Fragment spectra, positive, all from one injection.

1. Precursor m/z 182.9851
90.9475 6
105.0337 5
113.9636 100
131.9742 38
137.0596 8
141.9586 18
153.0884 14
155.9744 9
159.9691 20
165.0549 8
Likely inorganic or metal-containing ion. Estimated probability 0.80. Elutes at 71 s.

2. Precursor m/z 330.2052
84.0809 6 C5H10N+
100.0991 4
102.0914 21 C5H12NO+
135.0803 16 C9H11O+ (C11H17NO2 lost)
146.0971 4 C10H12N+ (C10H16O3 lost)
256.3011 4
267.1371 9 C18H19O2+ (C2H9NO lost)
330.2059 100 C20H28NO3+ precursor
[M+H]+ of C20H27NO3; a weak lead is CN(C)CC(O)COc1ccc(C(C)(C)c2ccc(O)cc2)cc1 or something close to it. Class: Benzene and substituted derivatives. Estimated probability 0.51. Elutes at 72 s.
Possible structures for C20H27NO3 [M+H]+ (probability): 0.22 CN(C)CC(O)COc1ccc(C(C)(C)c2ccc(O)cc2)cc1; 0.07 CCNCC(O)COc1ccc(C(C)(C)c2ccc(O)cc2)cc1 (in silico); 0.71 not listed

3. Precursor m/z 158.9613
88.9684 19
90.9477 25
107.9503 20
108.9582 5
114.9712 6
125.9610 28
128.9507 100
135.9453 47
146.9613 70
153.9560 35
Likely inorganic or metal-containing ion. Estimated probability 0.80. Elutes at 73 s.

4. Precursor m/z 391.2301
149.0234 74 C8H5O3+
167.0344 4
177.0883 100
178.0384 4
207.0991 56
212.0289 3
224.8636 3
283.1503 19
329.8889 4
391.2302 98 C15H31N6O6+ precursor
[M+H]+ of C15H30N6O6, probably Hexa(methoxymethyl)melamine, COCN(COC)c1nc(N(COC)COC)nc(N(COC)COC)n1. Class: Organonitrogen compounds. Estimated probability 0.79. Elutes at 74 s.
Possible structures for C15H30N6O6 [M+H]+ (probability): 0.79 Hexa(methoxymethyl)melamine, COCN(COC)c1nc(N(COC)COC)nc(N(COC)COC)n1; 0.21 not listed

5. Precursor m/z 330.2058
101.0867 4
102.0914 19 C5H12NO+
135.0801 21 C9H11O+ (C11H17NO2 lost)
275.8814 5
330.2052 100 C20H28NO3+ precursor
C20H28NO3+; most likely C20H27NO3 as [M+H]+. No structure assigned. Estimated probability 0.88. Elutes at 77 s.
Possible structures for C20H27NO3 [M+H]+ (probability): 0.37 COc1cccc(CCc2ccccc2OCC(O)CN(C)C)c1; 0.13 CN(C)CC(O)COc1ccc(C(C)(C)c2ccc(O)cc2)cc1; 0.08 COc1cccc(CCc2ccccc2OC(C(C)O)N(C)C)c1; 0.42 not listed

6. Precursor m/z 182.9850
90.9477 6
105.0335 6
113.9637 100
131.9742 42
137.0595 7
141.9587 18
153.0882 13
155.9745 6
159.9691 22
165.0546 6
Likely inorganic or metal-containing ion. Estimated probability 0.80. Elutes at 78 s.

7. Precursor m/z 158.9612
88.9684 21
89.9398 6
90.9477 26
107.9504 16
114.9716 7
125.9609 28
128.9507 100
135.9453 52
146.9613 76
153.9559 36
Likely inorganic or metal-containing ion. Estimated probability 0.80. Elutes at 78 s.

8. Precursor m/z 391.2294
116.0273 3
149.0234 65 C8H5O3+
167.0345 4
177.0883 100
203.8401 3
207.0990 61
279.6984 3
283.1514 26 C13H21N3O4+•
391.2300 89 C15H31N6O6+ precursor
[M+H]+ of C15H30N6O6, probably Hexa(methoxymethyl)melamine, COCN(COC)c1nc(N(COC)COC)nc(N(COC)COC)n1. Class: Organonitrogen compounds. Estimated probability 0.79. Elutes at 79 s.
Possible structures for C15H30N6O6 [M+H]+ (probability): 0.79 Hexa(methoxymethyl)melamine, COCN(COC)c1nc(N(COC)COC)nc(N(COC)COC)n1; 0.21 not listed

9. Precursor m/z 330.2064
84.0808 8 C5H10N+
102.0912 23 C5H12NO+
130.0746 4
135.0804 18 C9H11O+ (C11H17NO2 lost)
205.8391 4
245.8846 4
261.9471 4
267.1360 5
284.2662 4
330.2060 100 C20H28NO3+ precursor
C20H28NO3+; most likely C20H27NO3 as [M+H]+. No structure assigned. A better scan would help confirm this. Estimated probability 0.81. Elutes at 82 s.
Possible structures for C20H27NO3 [M+H]+ (probability): 0.30 COc1cccc(CCc2ccccc2OCC(O)CN(C)C)c1; 0.10 CN(C)CC(O)COc1ccc(C(C)(C)c2ccc(O)cc2)cc1; 0.06 COc1cccc(CCc2ccccc2OC(C(C)O)N(C)C)c1; 0.54 not listed

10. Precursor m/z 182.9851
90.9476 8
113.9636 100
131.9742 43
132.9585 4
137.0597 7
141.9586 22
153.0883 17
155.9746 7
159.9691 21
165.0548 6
Likely inorganic or metal-containing ion. Estimated probability 0.80. Elutes at 83 s.

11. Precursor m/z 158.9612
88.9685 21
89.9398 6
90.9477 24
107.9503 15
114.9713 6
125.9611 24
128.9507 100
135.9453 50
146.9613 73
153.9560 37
Likely inorganic or metal-containing ion. Estimated probability 0.80. Elutes at 83 s.

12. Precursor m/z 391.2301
141.0355 3
149.0233 61 C8H5O3+
167.0339 4
177.0883 100
207.0990 58
283.1506 14
391.2301 73 C15H31N6O6+ precursor
[M+H]+ of C15H30N6O6, probably Hexa(methoxymethyl)melamine, COCN(COC)c1nc(N(COC)COC)nc(N(COC)COC)n1. Class: Organonitrogen compounds. Estimated probability 0.79. Elutes at 84 s.
Possible structures for C15H30N6O6 [M+H]+ (probability): 0.79 Hexa(methoxymethyl)melamine, COCN(COC)c1nc(N(COC)COC)nc(N(COC)COC)n1; 0.21 not listed

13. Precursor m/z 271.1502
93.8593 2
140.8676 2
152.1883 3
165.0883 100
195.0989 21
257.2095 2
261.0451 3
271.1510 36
Candidate ion formulas, none certain: C9H23N2O7+ (61% of fragment height). Elutes at 86 s.

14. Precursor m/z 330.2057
84.0809 9 C5H10N+
102.0913 19 C5H12NO+
135.0801 20 C9H11O+ (C11H17NO2 lost)
241.9915 6
246.2488 5
330.2059 100 C20H28NO3+ precursor
[M+H]+ of C20H27NO3; a weak lead is CN(C)CC(O)COc1ccc(C(C)(C)c2ccc(O)cc2)cc1 or something close to it. Class: Benzene and substituted derivatives. Estimated probability 0.51. Elutes at 88 s.
Possible structures for C20H27NO3 [M+H]+ (probability): 0.21 CN(C)CC(O)COc1ccc(C(C)(C)c2ccc(O)cc2)cc1; 0.07 CCNCC(O)COc1ccc(C(C)(C)c2ccc(O)cc2)cc1 (in silico); 0.72 not listed

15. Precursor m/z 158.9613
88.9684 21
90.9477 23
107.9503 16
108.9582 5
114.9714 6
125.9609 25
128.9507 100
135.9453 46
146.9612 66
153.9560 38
Likely inorganic or metal-containing ion. Estimated probability 0.80. Elutes at 89 s.

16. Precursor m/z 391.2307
149.0233 63 C8H5O3+
167.0337 4 C8H7O4+
177.0884 100
207.0990 62
229.8290 3
253.1401 3
283.1523 26 C13H21N3O4+•
301.1635 3
352.1076 3
391.2302 73 C15H31N6O6+ precursor
[M+H]+ of C15H30N6O6, probably Hexa(methoxymethyl)melamine, COCN(COC)c1nc(N(COC)COC)nc(N(COC)COC)n1. Class: Organonitrogen compounds. Estimated probability 0.79. Elutes at 90 s.
Possible structures for C15H30N6O6 [M+H]+ (probability): 0.79 Hexa(methoxymethyl)melamine, COCN(COC)c1nc(N(COC)COC)nc(N(COC)COC)n1; 0.21 not listed

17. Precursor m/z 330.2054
84.0807 6 C5H10N+
94.8745 4
102.0913 25 C5H12NO+
135.0804 16 C9H11O+ (C11H17NO2 lost)
267.1374 4 C18H19O2+ (C2H9NO lost)
330.2052 100 C20H28NO3+ precursor
[M+H]+ of C20H27NO3; a weak lead is CN(C)CC(O)COc1ccc(C(C)(C)c2ccc(O)cc2)cc1 or something close to it. Class: Benzene and substituted derivatives. Estimated probability 0.51. Elutes at 94 s.
Possible structures for C20H27NO3 [M+H]+ (probability): 0.22 CN(C)CC(O)COc1ccc(C(C)(C)c2ccc(O)cc2)cc1; 0.07 CCNCC(O)COc1ccc(C(C)(C)c2ccc(O)cc2)cc1 (in silico); 0.71 not listed

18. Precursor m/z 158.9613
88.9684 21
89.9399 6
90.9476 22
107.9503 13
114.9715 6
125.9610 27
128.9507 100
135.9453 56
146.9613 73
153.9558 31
Likely inorganic or metal-containing ion. Estimated probability 0.80. Elutes at 94 s.

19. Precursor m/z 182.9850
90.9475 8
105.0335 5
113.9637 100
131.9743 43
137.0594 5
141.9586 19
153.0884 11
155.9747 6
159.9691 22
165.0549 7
Likely inorganic or metal-containing ion. Estimated probability 0.80. Elutes at 94 s.

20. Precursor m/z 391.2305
149.0235 59 C8H5O3+
177.0884 100
207.0986 56
253.1376 3
283.1510 15
301.1630 3
391.2301 60 C15H31N6O6+ precursor
[M+H]+ of C15H30N6O6, probably Hexa(methoxymethyl)melamine, COCN(COC)c1nc(N(COC)COC)nc(N(COC)COC)n1. Class: Organonitrogen compounds. Estimated probability 0.79. Elutes at 95 s.
Possible structures for C15H30N6O6 [M+H]+ (probability): 0.79 Hexa(methoxymethyl)melamine, COCN(COC)c1nc(N(COC)COC)nc(N(COC)COC)n1; 0.21 not listed

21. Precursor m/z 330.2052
102.0911 15 C5H12NO+
135.0804 17 C9H11O+ (C11H17NO2 lost)
317.2678 5
330.2056 100 C20H28NO3+ precursor
C20H28NO3+; most likely C20H27NO3 as [M+H]+. No structure assigned. Estimated probability 0.85. Elutes at 99 s.
Possible structures for C20H27NO3 [M+H]+ (probability): 0.37 COc1cccc(CCc2ccccc2OCC(O)CN(C)C)c1; 0.09 CN(C)CC(O)COc1ccc(C(C)(C)c2ccc(O)cc2)cc1; 0.03 COc1cccc(CCc2ccccc2OC(C(C)O)N(C)C)c1; 0.51 not listed

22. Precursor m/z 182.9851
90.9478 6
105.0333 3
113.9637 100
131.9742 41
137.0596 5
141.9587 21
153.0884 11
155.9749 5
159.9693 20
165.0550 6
Likely inorganic or metal-containing ion. Estimated probability 0.80. Elutes at 100 s.

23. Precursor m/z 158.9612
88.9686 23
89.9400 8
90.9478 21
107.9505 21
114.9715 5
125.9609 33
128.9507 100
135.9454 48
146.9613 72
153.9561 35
Likely inorganic or metal-containing ion. Estimated probability 0.80. Elutes at 101 s.

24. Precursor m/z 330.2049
84.0811 7 C5H10N+
102.0913 23 C5H12NO+
135.0803 13 C9H11O+ (C11H17NO2 lost)
330.2053 100 C20H28NO3+ precursor
[M+H]+ of C20H27NO3; a weak lead is CN(C)CC(O)COc1ccc(C(C)(C)c2ccc(O)cc2)cc1 or something close to it. Class: Benzene and substituted derivatives. Estimated probability 0.51. Elutes at 104 s.
Possible structures for C20H27NO3 [M+H]+ (probability): 0.22 CN(C)CC(O)COc1ccc(C(C)(C)c2ccc(O)cc2)cc1; 0.07 CCNCC(O)COc1ccc(C(C)(C)c2ccc(O)cc2)cc1 (in silico); 0.71 not listed

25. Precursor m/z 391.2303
149.0233 65 C8H5O3+
163.1384 2
167.0337 5 C8H7O4+
177.0883 100
207.0992 59
283.1507 23
301.1579 3
391.2300 87 C15H31N6O6+ precursor
[M+H]+ of C15H30N6O6, probably Hexa(methoxymethyl)melamine, COCN(COC)c1nc(N(COC)COC)nc(N(COC)COC)n1. Class: Organonitrogen compounds. Estimated probability 0.79. Elutes at 105 s.
Possible structures for C15H30N6O6 [M+H]+ (probability): 0.79 Hexa(methoxymethyl)melamine, COCN(COC)c1nc(N(COC)COC)nc(N(COC)COC)n1; 0.21 not listed

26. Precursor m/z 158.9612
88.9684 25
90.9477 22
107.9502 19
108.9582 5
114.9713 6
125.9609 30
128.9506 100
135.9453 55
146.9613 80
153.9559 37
Likely inorganic or metal-containing ion. Estimated probability 0.80. Elutes at 106 s.

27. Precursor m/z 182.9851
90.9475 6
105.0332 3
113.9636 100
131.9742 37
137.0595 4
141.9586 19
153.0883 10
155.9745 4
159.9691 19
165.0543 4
Likely inorganic or metal-containing ion. Estimated probability 0.80. Elutes at 106 s.

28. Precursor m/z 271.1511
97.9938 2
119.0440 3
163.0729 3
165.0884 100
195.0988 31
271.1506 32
No confident match or formula. Elutes at 110 s.

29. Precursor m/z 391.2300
149.0234 56 C8H5O3+
167.0342 3
177.0883 100
207.0990 58
209.1348 2
253.1408 3
283.1525 19 C13H21N3O4+•
288.9140 2
391.2307 67 C15H31N6O6+ precursor
[M+H]+ of C15H30N6O6, probably Hexa(methoxymethyl)melamine, COCN(COC)c1nc(N(COC)COC)nc(N(COC)COC)n1. Class: Organonitrogen compounds. Estimated probability 0.79. Elutes at 110 s.
Possible structures for C15H30N6O6 [M+H]+ (probability): 0.79 Hexa(methoxymethyl)melamine, COCN(COC)c1nc(N(COC)COC)nc(N(COC)COC)n1; 0.21 not listed

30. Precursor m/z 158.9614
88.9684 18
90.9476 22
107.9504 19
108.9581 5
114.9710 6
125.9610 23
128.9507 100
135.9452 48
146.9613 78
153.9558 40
Likely inorganic or metal-containing ion. Estimated probability 0.80. Elutes at 111 s.

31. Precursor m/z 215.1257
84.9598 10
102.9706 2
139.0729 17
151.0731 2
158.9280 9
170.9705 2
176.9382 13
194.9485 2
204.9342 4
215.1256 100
Likely inorganic or metal-containing ion. A better scan would help confirm this. Estimated probability 0.78. Elutes at 113 s.

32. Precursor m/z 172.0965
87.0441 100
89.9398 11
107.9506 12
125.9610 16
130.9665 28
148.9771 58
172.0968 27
Ion formula C8H14NO3+; adduct and structure open. A better scan would help confirm this. Elutes at 113 s.

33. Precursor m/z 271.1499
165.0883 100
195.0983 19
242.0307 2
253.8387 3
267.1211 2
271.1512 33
Candidate ion formulas, none certain: C9H23N2O7+ (71% of fragment height). If C9H23N2O7+: fragments: 195.0983 C6H15N2O5+, 165.0883 C5H13N2O4+. Elutes at 115 s.

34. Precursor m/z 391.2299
149.0237 54 C8H5O3+
177.0885 100 C7H9N6+
187.0373 2
207.0990 63
222.1838 2
252.9136 2
283.1508 21
391.2305 71 C15H31N6O6+ precursor
[M+H]+ of C15H30N6O6, probably Hexa(methoxymethyl)melamine, COCN(COC)c1nc(N(COC)COC)nc(N(COC)COC)n1. Class: Organonitrogen compounds. Estimated probability 0.79. Elutes at 115 s.
Possible structures for C15H30N6O6 [M+H]+ (probability): 0.79 Hexa(methoxymethyl)melamine, COCN(COC)c1nc(N(COC)COC)nc(N(COC)COC)n1; 0.21 not listed

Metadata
Acquired on: Q-Exactive
Sample: run type: blank
Dataset: Corn Time Laps II
Keywords: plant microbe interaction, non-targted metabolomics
